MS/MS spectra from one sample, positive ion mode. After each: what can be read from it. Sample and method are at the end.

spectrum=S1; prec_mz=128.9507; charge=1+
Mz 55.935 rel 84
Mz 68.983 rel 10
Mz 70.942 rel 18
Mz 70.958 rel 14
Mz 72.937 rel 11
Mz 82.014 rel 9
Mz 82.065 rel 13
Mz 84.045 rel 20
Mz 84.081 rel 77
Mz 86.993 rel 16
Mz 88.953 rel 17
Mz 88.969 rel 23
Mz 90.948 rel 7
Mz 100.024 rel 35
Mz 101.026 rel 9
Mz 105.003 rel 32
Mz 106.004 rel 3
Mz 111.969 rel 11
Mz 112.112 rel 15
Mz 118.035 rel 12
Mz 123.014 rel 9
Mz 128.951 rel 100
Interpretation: Likely iron adduct ion: FeC2H3NO2+. A better scan would help confirm this. tR 29 s.

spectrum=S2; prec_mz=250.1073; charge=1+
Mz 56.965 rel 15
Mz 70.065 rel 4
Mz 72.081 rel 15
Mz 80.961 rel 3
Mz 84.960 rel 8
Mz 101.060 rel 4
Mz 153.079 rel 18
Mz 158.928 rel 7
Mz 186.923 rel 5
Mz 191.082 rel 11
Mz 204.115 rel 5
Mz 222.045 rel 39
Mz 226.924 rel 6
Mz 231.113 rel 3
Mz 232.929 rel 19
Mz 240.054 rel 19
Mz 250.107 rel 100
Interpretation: Ion formula C13H16NO4+; adduct and structure open. A better scan would help confirm this. tR 29 s.

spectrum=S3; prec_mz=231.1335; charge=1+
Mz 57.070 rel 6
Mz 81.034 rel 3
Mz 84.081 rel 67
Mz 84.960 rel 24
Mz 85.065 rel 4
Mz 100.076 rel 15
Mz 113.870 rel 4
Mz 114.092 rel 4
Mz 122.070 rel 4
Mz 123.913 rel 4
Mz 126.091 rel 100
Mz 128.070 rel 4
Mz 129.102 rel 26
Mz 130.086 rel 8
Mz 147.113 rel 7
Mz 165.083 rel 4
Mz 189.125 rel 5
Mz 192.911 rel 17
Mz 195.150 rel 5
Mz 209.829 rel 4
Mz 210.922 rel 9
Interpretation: [M+H]+ of C10H18N2O4, probably N,N'-Diacetyl-lysine, CC(=O)NCCCCC(NC(C)=O)C(=O)O. Likely class: Carboxylic acids and derivatives. tR 30 s.
Peak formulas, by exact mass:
57.070 C4H9+
84.081 C5H10N+
85.065 C5H9O+
100.076 C5H10NO+ (piece *CCCNC(C)=O)
114.092 C6H12NO+ (piece *CCCCNC(C)=O)
126.091 C7H12NO+
128.070 C6H10NO2+
129.102 C6H13N2O+
130.086 C6H12NO2+
147.113 C6H15N2O2+ loss of C4H4O2
Ranked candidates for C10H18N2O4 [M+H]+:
N,N'-Diacetyl-lysine, CC(=O)NCCCCC(NC(C)=O)C(=O)O (72%)
other (28%)

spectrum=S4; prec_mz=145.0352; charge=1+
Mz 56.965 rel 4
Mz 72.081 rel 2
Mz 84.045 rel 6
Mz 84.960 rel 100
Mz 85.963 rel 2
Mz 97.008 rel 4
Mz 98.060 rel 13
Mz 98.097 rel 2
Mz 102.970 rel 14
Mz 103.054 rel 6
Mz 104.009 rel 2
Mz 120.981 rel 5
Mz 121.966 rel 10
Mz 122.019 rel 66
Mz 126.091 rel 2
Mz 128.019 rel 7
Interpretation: Small ions: 84.045 C4H6NO+. tR 30 s.

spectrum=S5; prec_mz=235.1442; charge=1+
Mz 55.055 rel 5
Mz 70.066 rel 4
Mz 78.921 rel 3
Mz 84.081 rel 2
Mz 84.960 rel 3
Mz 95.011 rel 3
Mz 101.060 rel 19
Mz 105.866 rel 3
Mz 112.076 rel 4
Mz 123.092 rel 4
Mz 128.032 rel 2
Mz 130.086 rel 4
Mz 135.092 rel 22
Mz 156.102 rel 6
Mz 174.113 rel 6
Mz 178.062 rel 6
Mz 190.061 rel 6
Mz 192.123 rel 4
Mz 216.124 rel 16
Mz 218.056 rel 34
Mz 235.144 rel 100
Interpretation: Tentative composition C13H19N2O2+. A better scan would help confirm this. tR 33 s.

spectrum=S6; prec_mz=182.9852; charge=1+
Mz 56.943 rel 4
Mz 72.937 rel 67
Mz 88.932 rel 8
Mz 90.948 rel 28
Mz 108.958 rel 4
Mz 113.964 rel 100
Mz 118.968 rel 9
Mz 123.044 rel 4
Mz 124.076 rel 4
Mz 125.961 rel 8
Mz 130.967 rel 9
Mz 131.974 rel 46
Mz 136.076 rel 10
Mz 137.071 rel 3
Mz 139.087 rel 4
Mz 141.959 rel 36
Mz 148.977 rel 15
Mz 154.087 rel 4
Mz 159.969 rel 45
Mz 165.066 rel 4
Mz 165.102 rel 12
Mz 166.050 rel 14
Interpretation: Likely iron adduct ion: FeC5H7N2O2+. tR 33 s.

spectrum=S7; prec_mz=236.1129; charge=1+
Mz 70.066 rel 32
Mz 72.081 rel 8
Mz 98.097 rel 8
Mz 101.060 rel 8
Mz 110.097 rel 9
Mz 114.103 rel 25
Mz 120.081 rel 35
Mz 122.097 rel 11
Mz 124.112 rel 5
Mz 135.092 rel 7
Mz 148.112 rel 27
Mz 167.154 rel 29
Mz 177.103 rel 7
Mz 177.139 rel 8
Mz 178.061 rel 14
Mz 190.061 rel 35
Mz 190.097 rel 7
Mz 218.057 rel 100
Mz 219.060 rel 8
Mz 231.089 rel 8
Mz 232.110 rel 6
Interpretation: Tentative composition C9H18NO6+. A better scan would help confirm this. tR 33 s.

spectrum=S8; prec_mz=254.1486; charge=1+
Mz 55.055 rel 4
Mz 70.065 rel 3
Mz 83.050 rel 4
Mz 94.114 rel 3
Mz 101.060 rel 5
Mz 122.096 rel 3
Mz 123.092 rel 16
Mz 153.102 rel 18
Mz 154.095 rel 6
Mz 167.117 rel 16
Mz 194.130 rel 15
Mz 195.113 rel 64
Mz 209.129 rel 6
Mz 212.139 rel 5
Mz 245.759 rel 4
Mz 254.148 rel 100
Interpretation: Small ions: 123.092 C7H11N2+, 122.096 C8H12N+, 101.060 C5H9O2+, 83.050 C5H7O+, 55.055 C4H7+. Tentative formulas, best first: C12H20N3O3+ 0.22. tR 34 s.

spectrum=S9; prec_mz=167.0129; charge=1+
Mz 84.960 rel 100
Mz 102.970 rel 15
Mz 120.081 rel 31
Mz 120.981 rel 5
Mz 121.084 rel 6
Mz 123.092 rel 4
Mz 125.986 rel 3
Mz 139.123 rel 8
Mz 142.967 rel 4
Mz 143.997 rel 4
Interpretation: Likely calcium adduct ion: CaC5H7N2O2+. tR 35 s.

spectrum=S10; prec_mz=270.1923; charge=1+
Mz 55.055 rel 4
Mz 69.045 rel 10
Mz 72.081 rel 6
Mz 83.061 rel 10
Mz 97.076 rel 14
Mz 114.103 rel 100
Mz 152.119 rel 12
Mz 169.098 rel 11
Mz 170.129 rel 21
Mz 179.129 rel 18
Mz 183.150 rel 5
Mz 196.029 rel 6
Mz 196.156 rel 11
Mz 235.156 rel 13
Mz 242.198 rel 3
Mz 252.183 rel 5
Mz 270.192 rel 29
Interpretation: Tentative composition C12H24N5O2+. Likely class: Carboxylic acids and derivatives. tR 36 s.
Peak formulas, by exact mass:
55.055 C4H7+
69.045 C3H5N2+
72.081 C4H10N+
83.061 C4H7N2+
97.076 C5H9N2+
114.103 C5H12N3+
152.119 C8H14N3+
169.098 C8H13N2O2+
170.129 C8H16N3O+
179.129 C9H15N4+ loss of C3H9NO2
183.150 C10H19N2O+ loss of C2H5N3O
196.156 C9H18N5+ loss of C3H6O2
235.156 C12H19N4O+ loss of H2O + NH3
252.183 C12H22N5O+ loss of H2O
270.192 precursor

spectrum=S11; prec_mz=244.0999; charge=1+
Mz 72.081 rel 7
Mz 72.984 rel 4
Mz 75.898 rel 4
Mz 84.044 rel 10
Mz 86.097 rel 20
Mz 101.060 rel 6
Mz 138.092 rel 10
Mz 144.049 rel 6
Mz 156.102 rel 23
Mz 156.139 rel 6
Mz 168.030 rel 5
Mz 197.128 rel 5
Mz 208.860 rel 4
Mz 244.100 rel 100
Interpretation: Tentative composition C11H18NO3S+. Another ion of the same compound would help confirm this. tR 36 s.
Peak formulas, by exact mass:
72.081 C4H10N+
84.044 C4H6NO+
86.097 C5H12N+
101.060 C5H9O2+
138.092 C8H12NO+
144.049 C6H10NOS+
156.102 C8H14NO2+ loss of C3H4OS
156.139 C9H18NO+ loss of C2O2S
244.100 precursor

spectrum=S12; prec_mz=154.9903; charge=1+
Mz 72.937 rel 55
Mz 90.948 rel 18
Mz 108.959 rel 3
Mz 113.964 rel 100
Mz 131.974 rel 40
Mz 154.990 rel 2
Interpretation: Likely inorganic or metal-containing ion. tR 36 s.

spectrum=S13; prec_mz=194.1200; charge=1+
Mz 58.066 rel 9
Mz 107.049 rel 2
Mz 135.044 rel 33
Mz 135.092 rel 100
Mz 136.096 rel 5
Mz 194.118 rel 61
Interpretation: Tentative composition C11H16NO2+. tR 37 s.

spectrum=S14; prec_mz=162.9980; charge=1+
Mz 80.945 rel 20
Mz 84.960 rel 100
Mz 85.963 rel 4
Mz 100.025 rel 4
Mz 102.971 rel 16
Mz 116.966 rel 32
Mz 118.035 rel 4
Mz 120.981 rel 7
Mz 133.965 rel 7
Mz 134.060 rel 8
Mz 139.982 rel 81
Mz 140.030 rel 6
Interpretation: Likely inorganic or metal-containing ion. tR 38 s.

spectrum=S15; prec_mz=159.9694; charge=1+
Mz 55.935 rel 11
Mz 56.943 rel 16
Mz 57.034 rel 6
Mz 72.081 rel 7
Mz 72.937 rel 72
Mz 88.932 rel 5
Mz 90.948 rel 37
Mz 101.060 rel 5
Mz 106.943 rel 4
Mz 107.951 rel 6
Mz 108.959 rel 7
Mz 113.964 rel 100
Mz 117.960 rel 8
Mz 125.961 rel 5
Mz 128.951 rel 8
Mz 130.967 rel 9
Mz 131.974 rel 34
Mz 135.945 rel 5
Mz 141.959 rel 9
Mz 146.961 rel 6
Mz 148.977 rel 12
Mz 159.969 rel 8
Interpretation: Likely inorganic or metal-containing ion. tR 38 s.

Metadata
Sample origin: Rattus norvegicus
Mass spectrometer: Q Exactive
Preparation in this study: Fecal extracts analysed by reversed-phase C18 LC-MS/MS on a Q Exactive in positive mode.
Run details: treatment: control diet; material: feces; setting: normal light-dark cycle
Study: ONR Primary - Rat - fecal
MassIVE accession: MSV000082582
